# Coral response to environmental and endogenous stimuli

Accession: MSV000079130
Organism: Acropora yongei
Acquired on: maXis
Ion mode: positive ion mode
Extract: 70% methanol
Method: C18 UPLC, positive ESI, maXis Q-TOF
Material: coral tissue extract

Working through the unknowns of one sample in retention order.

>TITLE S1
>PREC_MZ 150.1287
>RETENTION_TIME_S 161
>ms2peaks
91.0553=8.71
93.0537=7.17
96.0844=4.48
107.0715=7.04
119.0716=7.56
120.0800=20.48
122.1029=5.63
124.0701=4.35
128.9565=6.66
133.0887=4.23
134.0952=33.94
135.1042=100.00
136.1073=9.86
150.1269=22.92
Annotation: Tentative composition C10H16N+.
Peak formulas, by exact mass: 150.1269 precursor | 134.0952 C9H12N+ loss of CH4 | 120.0800 C8H10N+ loss of C2H6 | 91.0553 C7H7+ loss of C3H9N

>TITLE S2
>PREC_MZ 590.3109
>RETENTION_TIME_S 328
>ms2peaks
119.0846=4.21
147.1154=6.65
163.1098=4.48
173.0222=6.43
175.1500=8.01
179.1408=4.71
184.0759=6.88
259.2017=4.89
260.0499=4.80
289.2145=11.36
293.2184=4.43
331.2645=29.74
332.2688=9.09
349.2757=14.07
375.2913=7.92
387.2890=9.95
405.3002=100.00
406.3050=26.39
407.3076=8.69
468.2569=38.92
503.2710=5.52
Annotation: Tentative composition C28H49NO10P+.
Peak formulas, by exact mass: 405.3002 C25H41O4+ | 387.2890 C25H39O3+ | 375.2913 C24H39O3+ | 349.2757 C22H37O3+ | 331.2645 C22H35O2+ | 289.2145 C19H29O2+ | 184.0759 C12H10NO+ | 175.1500 C13H19+ | 163.1098 C11H15O+ | 147.1154 C11H15+ | 119.0846 C9H11+

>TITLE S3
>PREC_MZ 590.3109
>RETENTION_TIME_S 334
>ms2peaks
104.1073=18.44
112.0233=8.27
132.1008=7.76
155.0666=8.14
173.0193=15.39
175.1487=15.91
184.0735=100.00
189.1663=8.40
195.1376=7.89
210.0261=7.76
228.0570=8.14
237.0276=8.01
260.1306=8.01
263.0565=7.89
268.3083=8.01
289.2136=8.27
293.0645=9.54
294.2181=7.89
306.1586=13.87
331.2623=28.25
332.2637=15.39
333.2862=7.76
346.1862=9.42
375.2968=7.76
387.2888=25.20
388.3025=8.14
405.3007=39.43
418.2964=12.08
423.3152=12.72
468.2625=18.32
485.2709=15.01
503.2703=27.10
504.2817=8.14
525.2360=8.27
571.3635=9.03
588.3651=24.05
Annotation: Ion C28H49NO10P+, likely [M+H]+ of C28H48NO10P; structure open. A better scan would help confirm this.
Candidates for C28H48NO10P [M+H]+, with the chance of each: CCCCCc1oc(C=CCCCCCCCCC(=O)OCC(O)COP(=O)(O)OCC(N)C(=O)O)c(C)c1C (in silico), p=0.13 | none of these, p=0.87
Peak formulas, by exact mass: 423.3152 C25H43O5+ | 418.2964 C25H40NO4+ | 405.3007 C25H41O4+ | 388.3025 C21H42NO5+ | 387.2888 C25H39O3+ | 346.1862 C16H28NO7+ | 331.2623 C22H35O2+ | 289.2136 C19H29O2+ | 263.0565 C13H11O6+ | 260.1306 C15H18NO3+ | 195.1376 C12H19O2+ | 175.1487 C13H19+ | 173.0193 C3H10O6P+ | 132.1008 C6H14NO2+ | 112.0233 CH6NO5+ | 104.1073 C5H14NO+
